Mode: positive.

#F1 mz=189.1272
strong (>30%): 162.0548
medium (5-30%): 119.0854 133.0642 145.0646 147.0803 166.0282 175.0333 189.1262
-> Ion formula C13H17O+; adduct and structure open. Much of the strong signal is not assigned to this ion. RT = 181 s

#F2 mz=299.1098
strong (>30%): 213.0733 [C8H14NaO5+ loss of C4H6O2] 299.1101 [precursor]
medium (5-30%): 160.0831 195.0625 [C8H12NaO4+] 253.0850
weak (<5%): 81.0697 [C6H9+] 107.0488 [C7H7O+] 127.0368 [C4H8NaO3+] 131.0853 [C10H11+] 159.0799 [C11H11O+] 163.1546
-> [M+Na]+ of C12H20O7; best candidate, uncertain: 3R-[3R-(3R-Hydroxybutyryloxy)-butyryloxy)buteric acid, CC(O)CC(=O)OC(C)CC(=O)OC(C)CC(=O)O. RT = 183 s.
Ranked candidates for C12H20O7 [M+Na]+: 0.68 3R-[3R-(3R-Hydroxybutyryloxy)-butyryloxy)buteric acid, CC(O)CC(=O)OC(C)CC(=O)OC(C)CC(=O)O | 0.32 other

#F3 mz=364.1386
strong (>30%): 267.1014 [C17H15O3+ loss of CH7NO4]
medium (5-30%): 107.0492 [C7H7O+] 136.0610 207.0790 221.0959 [C16H13O+] 225.0907 [C15H13O2+] 249.0901 [C17H13O2+] 268.1046 283.0967 [C17H15O4+ loss of CH7NO3] 285.1126 [C17H17O4+ loss of CH5NO3]
weak (<5%): 329.1023 [C18H17O6+ loss of H2O + NH3]
-> Ion formula C18H22NO7+; adduct and structure open. This scan alone may not settle the call. RT = 180 s

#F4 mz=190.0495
strong (>30%): 162.0547 [C9H8NO2+ loss of CO] 190.0495 [precursor]
medium (5-30%): 121.0645 145.0646 162.0907
weak (<5%): 105.0698 134.0959 147.1163
-> [M+H]+ of C10H7NO3; best candidate, uncertain: Kynurenic acid, O=C(O)c1cc(=O)c2ccccc2[nH]1. Likely class: Quinolines and derivatives. RT = 184 s.
Ranked candidates for C10H7NO3 [M+H]+: 0.52 Kynurenic acid, O=C(O)c1cc(=O)c2ccccc2[nH]1 | 0.07 8-hydroxy-2-quinolinecarboxylic acid, O=C(O)c1ccc2cccc(O)c2n1 | 0.41 other

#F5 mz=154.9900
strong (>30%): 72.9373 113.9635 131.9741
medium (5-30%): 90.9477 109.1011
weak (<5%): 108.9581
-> Likely inorganic or metal-containing ion. RT = 179 s

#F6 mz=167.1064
strong (>30%): 84.9597
medium (5-30%): 55.0183 [C3H3O+] 79.0543 [C6H7+ loss of C4H8O2] 83.0491 [C5H7O+ loss of C5H8O] 93.0698 [C7H9+ loss of C3H6O2] 97.0647 [C6H9O+ loss of C4H6O] 102.9702 107.0855 [C8H11+ loss of C2H4O2] 120.9805 121.1011 [C9H13+ loss of CH2O2] 139.1115 [C9H15O+ loss of CO] 143.9965 149.0959 [C10H13O+ loss of H2O] 167.1063 [precursor]
-> Ion formula C10H15O2+; adduct and structure open. RT = 182 s

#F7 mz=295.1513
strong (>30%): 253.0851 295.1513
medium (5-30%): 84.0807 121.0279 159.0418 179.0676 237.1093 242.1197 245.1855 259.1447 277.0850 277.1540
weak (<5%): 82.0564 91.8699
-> By mass alone: 84.0807 C5H10N+. RT = 177 s

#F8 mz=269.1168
strong (>30%): 107.0491 [C7H7O+] 123.0438 [C7H7O2+] 145.0647 [C10H9O+] 252.1592
medium (5-30%): 125.0594 [C7H9O2+] 133.0643 [C9H9O+] 137.0596 [C8H9O2+] 149.0592 [C9H9O2+] 159.0801 [C11H11O+] 161.0593 [C10H9O2+] 175.0757 [C11H11O2+ loss of C6H6O] 227.0700 [C14H11O3+ loss of C3H6] 250.1435 269.1140 [precursor]
-> C17H17O3+; most likely C17H16O3 as [M+H]+. No structure assigned. RT = 186 s

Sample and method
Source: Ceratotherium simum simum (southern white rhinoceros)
Acquired on: Q Exactive
This injection: health: healthy; latitude and longitude as deposited: 32.88 N, 117.23 W; setting: zoo; method: C18 reverse phase, positive ESI, Q Exactive; sex: female; material: feces; extract: methanol-water (1:1)
Data set: SD Zoo - Rhino fecal samples 2019
Repository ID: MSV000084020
